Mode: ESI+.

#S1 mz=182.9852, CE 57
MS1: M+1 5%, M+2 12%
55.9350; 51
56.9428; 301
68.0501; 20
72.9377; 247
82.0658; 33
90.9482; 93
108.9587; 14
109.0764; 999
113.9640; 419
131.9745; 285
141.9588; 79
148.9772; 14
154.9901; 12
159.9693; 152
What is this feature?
Likely inorganic or metal-containing ion. Eluted at 1.4 min.

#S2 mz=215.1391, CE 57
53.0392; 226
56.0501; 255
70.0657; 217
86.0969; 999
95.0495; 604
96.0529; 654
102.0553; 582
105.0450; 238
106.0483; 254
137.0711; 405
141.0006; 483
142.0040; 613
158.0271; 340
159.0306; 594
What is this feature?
C10H19N2O3+; most likely C10H18N2O3 as [M+H]+. No structure assigned. The spectrum may be mixed. Eluted at 1.4 min.
Assigned peaks: 53.0392 C4H5+ | 56.0501 C3H6N+ | 70.0657 C4H8N+ | 86.0969 C5H12N+ | 95.0495 C6H7O+ | 102.0553 C4H8NO2+ | 105.0450 C6H5N2+ | 137.0711 C7H9N2O+ (C3H10O2 lost)

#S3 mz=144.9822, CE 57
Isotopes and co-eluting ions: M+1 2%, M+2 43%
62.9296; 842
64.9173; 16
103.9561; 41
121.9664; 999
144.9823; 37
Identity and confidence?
Likely inorganic or metal-containing ion. Eluted at 1.4 min.

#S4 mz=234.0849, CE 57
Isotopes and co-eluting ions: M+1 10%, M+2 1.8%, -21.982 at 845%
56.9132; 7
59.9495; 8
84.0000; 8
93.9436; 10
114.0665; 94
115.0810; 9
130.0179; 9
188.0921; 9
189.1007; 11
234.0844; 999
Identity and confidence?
Tentative composition C9H13N3NaO3+. This ion alone may not settle the call. Eluted at 1.4 min.
Assigned peaks: 114.0665 C4H8N3O+ | 234.0844 precursor

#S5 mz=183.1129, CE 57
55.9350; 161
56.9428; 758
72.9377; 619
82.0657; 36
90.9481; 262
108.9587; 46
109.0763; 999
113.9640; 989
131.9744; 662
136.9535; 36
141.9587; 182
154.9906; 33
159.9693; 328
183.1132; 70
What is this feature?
Likely inorganic or metal-containing ion. The spectrum may be mixed. Eluted at 1.4 min.

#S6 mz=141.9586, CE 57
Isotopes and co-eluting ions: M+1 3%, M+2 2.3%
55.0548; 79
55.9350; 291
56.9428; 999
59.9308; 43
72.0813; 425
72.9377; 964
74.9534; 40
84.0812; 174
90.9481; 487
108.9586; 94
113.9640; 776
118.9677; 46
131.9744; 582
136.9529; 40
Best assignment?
Likely inorganic or metal-containing ion. Eluted at 1.4 min.

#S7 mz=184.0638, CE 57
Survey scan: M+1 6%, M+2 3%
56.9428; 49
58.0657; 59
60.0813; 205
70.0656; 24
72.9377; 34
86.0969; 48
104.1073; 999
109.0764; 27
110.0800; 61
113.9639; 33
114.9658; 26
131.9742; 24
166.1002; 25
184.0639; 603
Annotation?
[M+H]+ of C5H13NO4S, probably choline sulfate, C[N+](C)(C)CCOS(=O)(=O)[O-]. Eluted at 1.4 min.
Assigned peaks: 58.0657 C3H8N+ dimethyliminium | 60.0813 C3H10N+ protonated trimethylamine | 86.0969 C5H12N+ (H2O4S lost) | 104.1073 C5H14NO+ choline | 184.0639 precursor
Ranked candidates for C5H13NO4S [M+H]+: choline sulfate, C[N+](C)(C)CCOS(=O)(=O)[O-]: 82% | none of these: 18%

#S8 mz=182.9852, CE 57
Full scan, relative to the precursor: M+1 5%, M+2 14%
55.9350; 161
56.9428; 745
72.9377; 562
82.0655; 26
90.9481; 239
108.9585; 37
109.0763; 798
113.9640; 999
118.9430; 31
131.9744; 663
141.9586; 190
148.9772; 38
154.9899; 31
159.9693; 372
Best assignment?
Likely inorganic or metal-containing ion. Eluted at 1.4 min.

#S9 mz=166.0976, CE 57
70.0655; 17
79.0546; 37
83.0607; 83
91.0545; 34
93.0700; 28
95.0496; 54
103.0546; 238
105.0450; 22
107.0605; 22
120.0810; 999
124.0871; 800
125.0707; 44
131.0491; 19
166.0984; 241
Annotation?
C8H12N3O+; most likely C8H11N3O as [M+H]+. No structure assigned. The spectrum may be mixed. Eluted at 1.4 min.

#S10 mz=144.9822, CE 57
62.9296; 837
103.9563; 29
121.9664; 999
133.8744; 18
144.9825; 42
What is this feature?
Likely inorganic or metal-containing ion. Eluted at 1.4 min.

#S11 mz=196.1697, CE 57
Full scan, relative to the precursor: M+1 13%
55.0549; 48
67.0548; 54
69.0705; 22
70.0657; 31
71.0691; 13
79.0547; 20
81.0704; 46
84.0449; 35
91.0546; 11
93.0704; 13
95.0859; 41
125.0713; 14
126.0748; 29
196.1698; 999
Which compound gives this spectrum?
C12H22NO+; most likely C12H21NO as [M+H]+. No structure assigned. Eluted at 1.5 min.
Assigned peaks: 55.0549 C4H7+ | 67.0548 C5H7+ | 69.0705 C5H9+ | 70.0657 C4H8N+ | 79.0547 C6H7+ | 81.0704 C6H9+ | 84.0449 C4H6NO+ | 91.0546 C7H7+ | 93.0704 C7H9+ | 95.0859 C7H11+ | 196.1698 precursor
Ranked candidates for C12H21NO [M+H]+: 5-[(E)-oct-1-enyl]pyrrolidin-2-one, CCCCCCC=CC1CCC(=O)N1: 16% | none of these: 84%

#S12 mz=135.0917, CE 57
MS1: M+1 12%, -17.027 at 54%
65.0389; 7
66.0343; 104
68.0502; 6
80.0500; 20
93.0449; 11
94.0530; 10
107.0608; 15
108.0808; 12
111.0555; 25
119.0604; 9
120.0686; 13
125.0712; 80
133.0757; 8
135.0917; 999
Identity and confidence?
C8H11N2+; most likely C8H10N2 as [M+H]+. No structure assigned. Eluted at 1.5 min.
Assigned peaks: 65.0389 C5H5+ (C3H6N2 lost) | 66.0343 C4H4N+ (C4H7N lost) | 68.0502 C4H6N+ (C4H5N lost) | 80.0500 C5H6N+ (C3H5N lost) | 93.0449 C5H5N2+ (C3H6 lost) | 107.0608 C6H7N2+ (C2H4 lost) | 108.0808 C7H10N+ (HCN lost) | 119.0604 C7H7N2+ (CH4 lost) | 120.0686 C7H8N2+• | 135.0917 precursor
Ranked candidates for C8H10N2 [M+H]+: 5,6,7,8-tetrahydroquinoxaline, c1cnc2c(n1)CCCC2: 13% | 2-Allyl-6-methylpyrazine, C=CCc1cncc(C)n1: 6% | none of these: 81%

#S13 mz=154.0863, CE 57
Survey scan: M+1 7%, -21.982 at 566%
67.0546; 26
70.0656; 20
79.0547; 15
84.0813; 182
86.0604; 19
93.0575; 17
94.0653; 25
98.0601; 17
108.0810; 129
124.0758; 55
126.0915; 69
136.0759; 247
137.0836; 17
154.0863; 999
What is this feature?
C8H12NO2+; most likely C8H11NO2 as [M+H]+. No structure assigned. Eluted at 1.5 min.
Assigned peaks: 67.0546 C5H7+ (C3H5NO2 lost) | 70.0656 C4H8N+ (C4H4O2 lost) | 79.0547 C6H7+ (C2H5NO2 lost) | 84.0813 C5H10N+ (C3H2O2 lost) | 86.0604 C4H8NO+ (C4H4O lost) | 94.0653 C6H8N+ (C2H4O2 lost) | 98.0601 C5H8NO+ (C3H4O lost) | 108.0810 C7H10N+ (CH2O2 lost) | 124.0758 C7H10NO+ (CH2O lost) | 126.0915 C7H12NO+ (CO lost) | 136.0759 C8H10NO+ (H2O lost) | 154.0863 precursor

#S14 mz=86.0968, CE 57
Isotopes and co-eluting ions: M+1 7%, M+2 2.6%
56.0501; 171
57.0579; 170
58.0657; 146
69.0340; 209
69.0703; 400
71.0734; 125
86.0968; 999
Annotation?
C5H12N+; most likely C5H11N as [M+H]+. No structure assigned. Eluted at 1.5 min.
Assigned peaks: 56.0501 C3H6N+ (C2H6 lost) | 58.0657 C3H8N+ (C2H4 lost) | 69.0703 C5H9+ (NH3 lost) | 86.0968 precursor
Ranked candidates for C5H11N [M+H]+: pentan-2-imine, CCCC(C)=N: 15% | Piperidine, C1CCNCC1: 10% | none of these: 75%

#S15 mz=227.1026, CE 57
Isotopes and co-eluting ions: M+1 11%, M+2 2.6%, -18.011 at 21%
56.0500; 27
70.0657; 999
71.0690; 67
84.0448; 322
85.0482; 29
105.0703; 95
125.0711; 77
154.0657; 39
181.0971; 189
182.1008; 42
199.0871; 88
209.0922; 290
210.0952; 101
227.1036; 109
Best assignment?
Tentatively Cyclo(Pro-Glu), O=C(O)CCC1NC(=O)C2CCCN2C1=O or a related isomer (C10H14N2O4, [M+H]+). Likely class: Carboxylic acids and derivatives. Eluted at 1.5 min.
Assigned peaks: 70.0657 C4H8N+ | 84.0448 C4H6NO+ | 105.0703 C8H9+ | 125.0711 C6H9N2O+ | 181.0971 C9H13N2O2+ (CH2O2 lost) | 209.0922 C10H13N2O3+ (H2O lost) | 227.1036 precursor
Ranked candidates for C10H14N2O4 [M+H]+: Cyclo(Pro-Glu), O=C(O)CCC1NC(=O)C2CCCN2C1=O: 62% | CC(C(=O)O)N1CC(=O)N2CCCC2C1=O: 4% | none of these: 34%

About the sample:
Acquired on: Thermo Q Exactive HF hybrid Orbitrap
Run type: medium control
Treatment: Metoclopramidehydrochloride
Dose: 20 µM
Medium: Brain Heart Infusion
Material: bacterial growth medium
This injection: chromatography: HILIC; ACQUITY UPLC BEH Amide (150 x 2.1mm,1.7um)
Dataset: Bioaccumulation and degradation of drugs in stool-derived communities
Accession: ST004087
